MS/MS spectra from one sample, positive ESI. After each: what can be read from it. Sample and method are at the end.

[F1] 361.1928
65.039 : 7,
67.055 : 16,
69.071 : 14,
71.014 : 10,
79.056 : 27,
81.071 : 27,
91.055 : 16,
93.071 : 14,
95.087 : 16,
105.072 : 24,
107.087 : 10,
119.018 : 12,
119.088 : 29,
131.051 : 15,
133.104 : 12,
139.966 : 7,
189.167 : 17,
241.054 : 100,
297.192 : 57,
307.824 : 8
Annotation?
Small ions: 91.055 C7H7+, 81.071 C6H9+, 79.056 C6H7+, 71.014 C3H3O2+, 69.071 C5H9+, 67.055 C5H7+, 65.039 C5H5+. Elutes at 6.9 min.

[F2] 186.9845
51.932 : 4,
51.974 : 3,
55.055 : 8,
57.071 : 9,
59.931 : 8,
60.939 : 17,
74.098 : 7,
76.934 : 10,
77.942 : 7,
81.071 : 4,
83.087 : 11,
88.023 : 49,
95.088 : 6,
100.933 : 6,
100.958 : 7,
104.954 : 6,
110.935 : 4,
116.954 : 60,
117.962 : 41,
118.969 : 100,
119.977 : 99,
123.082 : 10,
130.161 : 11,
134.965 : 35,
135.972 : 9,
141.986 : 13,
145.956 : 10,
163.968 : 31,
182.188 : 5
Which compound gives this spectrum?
Likely inorganic or metal-containing ion. Elutes at 6.9 min.

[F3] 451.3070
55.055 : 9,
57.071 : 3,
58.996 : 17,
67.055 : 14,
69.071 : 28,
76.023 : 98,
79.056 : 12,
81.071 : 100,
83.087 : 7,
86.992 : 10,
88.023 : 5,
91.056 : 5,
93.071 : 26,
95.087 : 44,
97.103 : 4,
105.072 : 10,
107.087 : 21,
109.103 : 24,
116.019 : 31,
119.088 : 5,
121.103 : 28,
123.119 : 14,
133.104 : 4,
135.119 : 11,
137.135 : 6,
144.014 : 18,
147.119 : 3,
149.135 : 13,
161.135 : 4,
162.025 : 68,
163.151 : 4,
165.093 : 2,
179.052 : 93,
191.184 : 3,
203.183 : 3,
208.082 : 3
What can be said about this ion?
Small ions: 83.087 C6H11+, 81.071 C6H9+, 79.056 C6H7+, 69.071 C5H9+, 67.055 C5H7+, 55.055 C4H7+. Elutes at 6.9 min.

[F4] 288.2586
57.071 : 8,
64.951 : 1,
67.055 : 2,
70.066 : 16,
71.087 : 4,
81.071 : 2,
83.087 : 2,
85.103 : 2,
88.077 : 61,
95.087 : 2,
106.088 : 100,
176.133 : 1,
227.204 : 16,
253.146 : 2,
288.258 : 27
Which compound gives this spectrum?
Small ions: 70.066 C4H8N+, 57.071 C4H9+. Elutes at 7.0 min.

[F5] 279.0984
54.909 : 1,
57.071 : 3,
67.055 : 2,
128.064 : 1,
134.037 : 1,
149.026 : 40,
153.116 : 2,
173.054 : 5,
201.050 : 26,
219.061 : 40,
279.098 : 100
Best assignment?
Losses from the precursor: C6H6 to 201.050. Small ions: 173.054 C6H9N2O4+, 57.071 C4H9+. Elutes at 7.0 min.

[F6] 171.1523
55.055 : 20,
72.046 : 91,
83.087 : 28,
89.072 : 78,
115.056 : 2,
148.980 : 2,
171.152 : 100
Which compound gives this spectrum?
Small ions: 83.087 C6H11+, 72.046 C3H6NO+, 55.055 C4H7+. Elutes at 7.0 min.

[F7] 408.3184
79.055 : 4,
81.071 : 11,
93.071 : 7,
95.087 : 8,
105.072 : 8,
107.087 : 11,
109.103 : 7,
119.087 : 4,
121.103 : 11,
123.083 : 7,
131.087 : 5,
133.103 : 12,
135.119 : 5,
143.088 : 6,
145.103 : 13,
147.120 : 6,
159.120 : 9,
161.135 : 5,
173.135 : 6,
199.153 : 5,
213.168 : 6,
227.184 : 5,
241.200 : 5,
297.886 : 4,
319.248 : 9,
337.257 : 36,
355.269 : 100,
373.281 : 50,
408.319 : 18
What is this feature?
Losses from the precursor: H2O + NH3 to 373.281. Small ions: 131.087 C10H11+, 81.071 C6H9+. Elutes at 7.0 min.

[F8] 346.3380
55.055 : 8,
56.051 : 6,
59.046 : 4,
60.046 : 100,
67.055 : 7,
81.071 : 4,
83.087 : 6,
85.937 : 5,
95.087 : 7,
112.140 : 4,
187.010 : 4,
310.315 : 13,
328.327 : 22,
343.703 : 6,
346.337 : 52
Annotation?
Losses from the precursor: H2O to 328.327, 2 H2O to 310.315. Small ions: 67.055 C5H7+, 60.046 C2H6NO+, 56.051 C3H6N+, 55.055 C4H7+. Elutes at 7.0 min.

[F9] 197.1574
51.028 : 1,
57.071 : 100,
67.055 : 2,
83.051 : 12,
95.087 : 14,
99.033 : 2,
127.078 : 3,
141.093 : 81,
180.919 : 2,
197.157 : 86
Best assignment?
Losses from the precursor: C4H8 to 141.093. Elutes at 7.1 min.

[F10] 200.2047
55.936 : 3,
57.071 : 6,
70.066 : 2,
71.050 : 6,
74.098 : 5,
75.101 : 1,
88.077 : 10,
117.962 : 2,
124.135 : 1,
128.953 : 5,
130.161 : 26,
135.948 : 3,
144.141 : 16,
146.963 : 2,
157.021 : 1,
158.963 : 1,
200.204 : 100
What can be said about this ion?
Losses from the precursor: C4H8 to 144.141. Elutes at 7.1 min.

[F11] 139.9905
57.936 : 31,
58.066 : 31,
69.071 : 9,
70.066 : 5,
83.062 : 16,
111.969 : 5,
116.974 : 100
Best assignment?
Likely inorganic or metal-containing ion. This scan alone may not settle the call. Elutes at 7.1 min.

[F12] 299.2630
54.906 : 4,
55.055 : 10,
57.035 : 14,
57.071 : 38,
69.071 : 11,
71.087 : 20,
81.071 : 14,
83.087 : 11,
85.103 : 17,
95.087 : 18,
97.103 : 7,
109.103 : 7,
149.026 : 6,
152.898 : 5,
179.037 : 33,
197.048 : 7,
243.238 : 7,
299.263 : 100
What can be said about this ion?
Small ions: 85.103 C6H13+, 83.087 C6H11+, 81.071 C6H9+, 71.087 C5H11+, 69.071 C5H9+, 57.071 C4H9+, 57.035 C3H5O+, 55.055 C4H7+. Elutes at 7.1 min.

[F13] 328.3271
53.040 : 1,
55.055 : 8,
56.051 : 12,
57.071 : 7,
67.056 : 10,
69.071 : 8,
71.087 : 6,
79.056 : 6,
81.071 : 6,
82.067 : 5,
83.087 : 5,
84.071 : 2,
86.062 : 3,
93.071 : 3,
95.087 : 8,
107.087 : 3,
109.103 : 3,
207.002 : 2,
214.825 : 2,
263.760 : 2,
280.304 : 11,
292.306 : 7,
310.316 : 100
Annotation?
Losses from the precursor: H2O to 310.316. Small ions: 71.087 C5H11+, 69.071 C5H9+, 67.056 C5H7+, 57.071 C4H9+, 56.051 C3H6N+, 55.055 C4H7+. Elutes at 7.2 min.

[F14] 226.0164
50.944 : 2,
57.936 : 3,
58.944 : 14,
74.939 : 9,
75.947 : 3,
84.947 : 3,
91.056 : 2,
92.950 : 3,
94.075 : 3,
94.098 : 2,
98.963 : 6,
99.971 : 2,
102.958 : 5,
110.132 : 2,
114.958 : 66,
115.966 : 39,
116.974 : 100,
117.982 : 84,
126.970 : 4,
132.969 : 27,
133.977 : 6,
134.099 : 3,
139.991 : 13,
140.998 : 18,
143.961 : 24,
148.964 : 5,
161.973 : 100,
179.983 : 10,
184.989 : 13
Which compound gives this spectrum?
Likely inorganic or metal-containing ion. Elutes at 7.2 min.

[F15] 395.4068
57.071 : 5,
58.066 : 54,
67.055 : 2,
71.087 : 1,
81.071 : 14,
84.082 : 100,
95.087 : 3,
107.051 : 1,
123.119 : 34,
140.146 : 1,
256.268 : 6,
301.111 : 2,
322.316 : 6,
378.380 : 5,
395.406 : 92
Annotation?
Small ions: 81.071 C6H9+, 58.066 C3H8N+. Elutes at 7.2 min.

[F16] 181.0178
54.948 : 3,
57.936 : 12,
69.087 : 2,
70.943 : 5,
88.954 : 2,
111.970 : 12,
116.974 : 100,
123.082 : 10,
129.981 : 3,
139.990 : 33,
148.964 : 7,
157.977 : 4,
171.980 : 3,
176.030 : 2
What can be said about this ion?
Likely inorganic or metal-containing ion. Elutes at 7.2 min.

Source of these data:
Organism or sample type: Mus musculus
Acquired on: Q Exactive
Title: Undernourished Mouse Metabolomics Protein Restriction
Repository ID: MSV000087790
